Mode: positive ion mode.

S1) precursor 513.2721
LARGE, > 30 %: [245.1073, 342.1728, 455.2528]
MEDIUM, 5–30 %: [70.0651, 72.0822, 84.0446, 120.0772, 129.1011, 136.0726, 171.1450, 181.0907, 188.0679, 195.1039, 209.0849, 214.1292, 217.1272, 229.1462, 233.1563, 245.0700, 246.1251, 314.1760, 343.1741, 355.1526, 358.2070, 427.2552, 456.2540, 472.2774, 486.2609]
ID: Small ions: 84.0446 C4H6NO+, 70.0651 C4H8N+. Possible markers: 70.0651 (proline immonium). Eluted at 261 s.

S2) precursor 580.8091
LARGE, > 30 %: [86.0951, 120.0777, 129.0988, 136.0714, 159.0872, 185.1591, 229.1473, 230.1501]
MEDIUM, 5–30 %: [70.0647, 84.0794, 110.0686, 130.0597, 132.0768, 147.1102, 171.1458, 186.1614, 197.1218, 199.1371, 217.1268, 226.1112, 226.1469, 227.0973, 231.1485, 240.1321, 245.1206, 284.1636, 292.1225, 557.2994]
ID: Small ions: 70.0647 C4H8N+. Possible markers: 70.0647 (proline immonium). Eluted at 264 s.

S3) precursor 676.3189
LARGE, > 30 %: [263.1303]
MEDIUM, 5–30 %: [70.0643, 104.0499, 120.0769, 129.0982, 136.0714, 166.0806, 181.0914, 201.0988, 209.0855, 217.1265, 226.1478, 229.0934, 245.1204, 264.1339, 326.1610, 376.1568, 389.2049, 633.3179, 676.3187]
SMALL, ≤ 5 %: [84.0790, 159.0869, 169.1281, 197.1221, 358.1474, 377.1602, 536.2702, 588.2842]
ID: Small ions: 104.0499 C7H6N+, 70.0643 C4H8N+. Eluted at 267 s.

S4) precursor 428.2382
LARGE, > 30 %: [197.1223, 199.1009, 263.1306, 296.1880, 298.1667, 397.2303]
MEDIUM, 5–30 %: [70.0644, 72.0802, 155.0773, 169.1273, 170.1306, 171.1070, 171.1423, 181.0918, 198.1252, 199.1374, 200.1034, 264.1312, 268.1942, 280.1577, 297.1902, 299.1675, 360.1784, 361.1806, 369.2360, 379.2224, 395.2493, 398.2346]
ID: Small ions: 72.0802 C4H10N+, 70.0644 C4H8N+. Possible markers: 70.0644 (proline immonium). Eluted at 270 s.

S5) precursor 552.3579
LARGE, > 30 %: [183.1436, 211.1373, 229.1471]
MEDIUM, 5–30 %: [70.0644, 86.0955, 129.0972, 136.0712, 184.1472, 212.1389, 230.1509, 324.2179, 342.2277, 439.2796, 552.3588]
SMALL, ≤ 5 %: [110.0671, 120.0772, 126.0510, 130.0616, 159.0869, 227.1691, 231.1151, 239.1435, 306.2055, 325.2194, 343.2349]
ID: Small ions: 86.0955 C5H12N+, 70.0644 C4H8N+. Eluted at 272 s.

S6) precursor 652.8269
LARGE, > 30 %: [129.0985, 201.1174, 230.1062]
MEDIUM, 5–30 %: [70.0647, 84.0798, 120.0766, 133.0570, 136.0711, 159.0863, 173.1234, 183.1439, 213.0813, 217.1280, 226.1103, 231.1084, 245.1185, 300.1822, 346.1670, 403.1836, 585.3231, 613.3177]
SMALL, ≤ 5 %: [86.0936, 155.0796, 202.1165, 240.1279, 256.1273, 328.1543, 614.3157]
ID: Small ions: 84.0798 C5H10N+, 70.0647 C4H8N+. Eluted at 274 s.

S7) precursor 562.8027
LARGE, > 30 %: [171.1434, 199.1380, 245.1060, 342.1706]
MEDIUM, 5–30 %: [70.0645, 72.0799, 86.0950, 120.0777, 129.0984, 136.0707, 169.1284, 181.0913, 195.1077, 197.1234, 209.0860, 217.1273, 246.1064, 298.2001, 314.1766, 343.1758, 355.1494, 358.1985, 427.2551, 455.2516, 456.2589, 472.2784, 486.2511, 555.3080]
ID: Small ions: 72.0799 C4H10N+, 70.0645 C4H8N+. Eluted at 276 s.

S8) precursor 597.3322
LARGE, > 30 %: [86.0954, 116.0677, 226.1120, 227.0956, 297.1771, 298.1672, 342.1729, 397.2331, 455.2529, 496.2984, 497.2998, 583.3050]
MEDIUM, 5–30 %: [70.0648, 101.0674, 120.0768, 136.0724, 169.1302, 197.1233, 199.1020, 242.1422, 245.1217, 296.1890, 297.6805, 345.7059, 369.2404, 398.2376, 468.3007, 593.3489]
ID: Small ions: 86.0954 C5H12N+, 70.0648 C4H8N+. Possible markers: 86.0954 (leucine or isoleucine immonium), 70.0648 (proline immonium). Eluted at 286 s.

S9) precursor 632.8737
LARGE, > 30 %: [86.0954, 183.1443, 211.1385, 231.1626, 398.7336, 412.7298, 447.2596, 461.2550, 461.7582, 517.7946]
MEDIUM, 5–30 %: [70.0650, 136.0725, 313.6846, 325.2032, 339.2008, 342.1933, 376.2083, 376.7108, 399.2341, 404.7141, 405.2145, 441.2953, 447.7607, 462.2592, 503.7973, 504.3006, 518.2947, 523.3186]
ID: Small ions: 86.0954 C5H12N+, 70.0650 C4H8N+. Possible markers: 86.0954 (leucine or isoleucine immonium), 70.0650 (proline immonium). Eluted at 287 s.

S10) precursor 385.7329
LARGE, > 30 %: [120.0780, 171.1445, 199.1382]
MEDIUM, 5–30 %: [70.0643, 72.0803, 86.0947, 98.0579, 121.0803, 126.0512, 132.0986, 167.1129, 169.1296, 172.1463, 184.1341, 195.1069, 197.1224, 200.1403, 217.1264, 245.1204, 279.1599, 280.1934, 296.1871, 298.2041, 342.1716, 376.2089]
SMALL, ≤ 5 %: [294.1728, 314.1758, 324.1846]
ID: Small ions: 72.0803 C4H10N+, 70.0643 C4H8N+. Possible markers: 70.0643 (proline immonium). Eluted at 288 s.

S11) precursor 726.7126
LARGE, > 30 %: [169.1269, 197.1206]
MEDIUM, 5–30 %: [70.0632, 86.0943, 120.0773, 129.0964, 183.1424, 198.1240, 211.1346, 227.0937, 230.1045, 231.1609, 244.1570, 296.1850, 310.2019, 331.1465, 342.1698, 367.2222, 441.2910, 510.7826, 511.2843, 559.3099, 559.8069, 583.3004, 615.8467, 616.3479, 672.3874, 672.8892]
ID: Ion formula probably C49H92NO2+. Some main peaks are unassigned, so the spectrum may be mixed. Eluted at 291 s.

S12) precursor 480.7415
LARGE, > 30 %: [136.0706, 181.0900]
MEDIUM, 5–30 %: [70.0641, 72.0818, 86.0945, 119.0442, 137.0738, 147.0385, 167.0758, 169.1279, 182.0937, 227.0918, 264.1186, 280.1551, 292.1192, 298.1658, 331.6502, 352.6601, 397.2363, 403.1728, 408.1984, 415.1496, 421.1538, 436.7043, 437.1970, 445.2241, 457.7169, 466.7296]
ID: Small ions: 72.0818 C4H10N+, 70.0641 C4H8N+. Eluted at 296 s.

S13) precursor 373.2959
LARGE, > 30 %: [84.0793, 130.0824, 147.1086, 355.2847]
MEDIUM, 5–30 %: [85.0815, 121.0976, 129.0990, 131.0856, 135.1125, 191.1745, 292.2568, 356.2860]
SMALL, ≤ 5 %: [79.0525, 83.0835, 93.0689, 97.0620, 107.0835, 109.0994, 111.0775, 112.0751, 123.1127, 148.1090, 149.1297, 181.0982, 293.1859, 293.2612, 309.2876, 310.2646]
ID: Losses from the precursor: H2O to 355.2847. Small ions: 135.1125 C5H15N2O2+. Eluted at 325 s.

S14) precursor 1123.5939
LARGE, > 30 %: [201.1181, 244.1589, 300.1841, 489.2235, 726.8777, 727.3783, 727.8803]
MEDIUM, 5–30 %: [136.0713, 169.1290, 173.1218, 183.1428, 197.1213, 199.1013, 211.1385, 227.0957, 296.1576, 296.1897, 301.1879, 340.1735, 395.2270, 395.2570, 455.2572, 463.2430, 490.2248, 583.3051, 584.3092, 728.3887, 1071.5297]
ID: Ion formula probably C54H91O24+. Another ion of the same compound would help confirm this. Some main peaks are unassigned, so the spectrum may be mixed. Eluted at 329 s.

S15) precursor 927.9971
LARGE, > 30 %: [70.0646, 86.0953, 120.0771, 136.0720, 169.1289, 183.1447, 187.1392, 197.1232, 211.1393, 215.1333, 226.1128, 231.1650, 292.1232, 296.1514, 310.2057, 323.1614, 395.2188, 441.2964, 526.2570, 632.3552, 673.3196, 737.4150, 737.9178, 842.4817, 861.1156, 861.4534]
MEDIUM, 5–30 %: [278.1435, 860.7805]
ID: Small ions: 86.0953 C5H12N+, 70.0646 C4H8N+. Possible markers: 86.0953 (leucine or isoleucine immonium), 70.0646 (proline immonium). Eluted at 332 s.

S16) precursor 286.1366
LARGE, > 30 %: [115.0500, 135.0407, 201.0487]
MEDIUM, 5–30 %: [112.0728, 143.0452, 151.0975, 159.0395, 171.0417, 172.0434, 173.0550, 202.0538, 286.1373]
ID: Small ions: 115.0500 C4H7N2O2+. Eluted at 364 s.

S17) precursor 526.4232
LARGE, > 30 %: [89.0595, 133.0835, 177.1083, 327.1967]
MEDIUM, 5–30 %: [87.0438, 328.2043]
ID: Small ions: 89.0595 C4H9O2+, 87.0438 C4H7O2+. Possible markers: 89.0595 (polyethylene glycol unit). Eluted at 490 s.

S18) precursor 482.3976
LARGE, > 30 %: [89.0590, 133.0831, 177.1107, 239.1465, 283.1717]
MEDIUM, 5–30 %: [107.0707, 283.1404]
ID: Small ions: 107.0707 C4H11O3+, 89.0590 C4H9O2+. Possible markers: 89.0590 (polyethylene glycol unit). Eluted at 492 s.

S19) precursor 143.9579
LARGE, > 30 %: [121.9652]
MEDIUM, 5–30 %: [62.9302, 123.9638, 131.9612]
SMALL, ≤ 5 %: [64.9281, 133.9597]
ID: Reads as inorganic or metal-containing ion. Eluted at 616 s.

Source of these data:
Source given for the study: food metagenome
Instrument: maXis
Study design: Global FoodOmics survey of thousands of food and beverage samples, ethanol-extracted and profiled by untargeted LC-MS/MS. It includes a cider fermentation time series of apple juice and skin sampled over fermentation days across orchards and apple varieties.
Extract: ethanol-water
Method: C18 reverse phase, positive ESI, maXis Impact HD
Material: food
Project: GFOP - Food - Plate1-26;28
